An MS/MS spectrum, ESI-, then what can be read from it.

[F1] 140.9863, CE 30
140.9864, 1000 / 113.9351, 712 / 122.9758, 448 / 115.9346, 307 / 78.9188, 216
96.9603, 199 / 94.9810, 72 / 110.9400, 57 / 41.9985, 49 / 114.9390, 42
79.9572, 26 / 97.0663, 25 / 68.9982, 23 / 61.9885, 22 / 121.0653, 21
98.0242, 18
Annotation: Best ion formula, uncertain: C2H5O5S-. The spectrum may be mixed. RT = 0.8 min

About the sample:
Mass spectrometer: Thermo Orbitrap Exploris 120
Run details: run type: pooled QC; chromatography: HILIC; ACQUITY UPLC BEH Amide (150 x 2.1 mm, 1.7 μm); material: Tumor cells
Study: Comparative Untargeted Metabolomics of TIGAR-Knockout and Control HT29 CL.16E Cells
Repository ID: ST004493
